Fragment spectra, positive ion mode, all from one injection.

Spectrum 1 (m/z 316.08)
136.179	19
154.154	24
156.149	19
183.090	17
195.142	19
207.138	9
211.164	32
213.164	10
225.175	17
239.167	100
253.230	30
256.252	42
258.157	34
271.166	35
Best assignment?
Tentative composition C10H16N2NaO8+. What was isolated is the M+1 isotope of that ion. Observed at 2.0 min.

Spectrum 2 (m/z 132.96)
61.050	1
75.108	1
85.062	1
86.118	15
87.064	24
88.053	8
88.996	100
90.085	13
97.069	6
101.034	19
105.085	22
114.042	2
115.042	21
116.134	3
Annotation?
Reads as inorganic or metal-containing ion. A better scan would help confirm this. Observed at 3.5 min.

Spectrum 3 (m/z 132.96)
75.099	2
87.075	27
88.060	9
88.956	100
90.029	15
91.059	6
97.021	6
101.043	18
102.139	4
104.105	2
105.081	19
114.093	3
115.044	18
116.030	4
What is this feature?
Reads as inorganic or metal-containing ion. A better scan would help confirm this. Observed at 3.5 min.

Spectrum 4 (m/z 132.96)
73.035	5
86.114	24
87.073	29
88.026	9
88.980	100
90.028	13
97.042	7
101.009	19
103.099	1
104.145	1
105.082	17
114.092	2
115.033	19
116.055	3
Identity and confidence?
Reads as inorganic or metal-containing ion. A better scan would help confirm this. Observed at 3.5 min.

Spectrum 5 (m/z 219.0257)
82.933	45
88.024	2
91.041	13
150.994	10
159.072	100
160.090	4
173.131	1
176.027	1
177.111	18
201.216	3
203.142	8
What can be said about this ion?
Reads as inorganic or metal-containing ion. A better scan would help confirm this. Observed at 1.9 min.

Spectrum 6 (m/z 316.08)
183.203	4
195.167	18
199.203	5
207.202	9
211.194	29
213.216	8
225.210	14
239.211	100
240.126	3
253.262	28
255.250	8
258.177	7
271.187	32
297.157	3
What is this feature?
Tentative composition C10H16N2NaO8+. What was isolated is the M+1 isotope of that ion. Observed at 2.0 min.

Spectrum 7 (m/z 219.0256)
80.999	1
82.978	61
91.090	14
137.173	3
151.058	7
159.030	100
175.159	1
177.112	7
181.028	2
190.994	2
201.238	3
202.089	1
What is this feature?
Reads as inorganic or metal-containing ion. A better scan would help confirm this. Observed at 1.9 min.

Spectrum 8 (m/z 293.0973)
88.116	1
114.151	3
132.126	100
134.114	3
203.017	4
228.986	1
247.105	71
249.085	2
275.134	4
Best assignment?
Reads as metal adduct ion. A better scan would help confirm this. Observed at 3.6 min.

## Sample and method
Species: Homo sapiens
Instrument: LTQ Orbitrap Velos (Thermo Scientific)
Study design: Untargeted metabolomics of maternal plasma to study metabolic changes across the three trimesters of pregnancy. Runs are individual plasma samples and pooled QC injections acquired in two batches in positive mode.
Material: maternal plasma
Project: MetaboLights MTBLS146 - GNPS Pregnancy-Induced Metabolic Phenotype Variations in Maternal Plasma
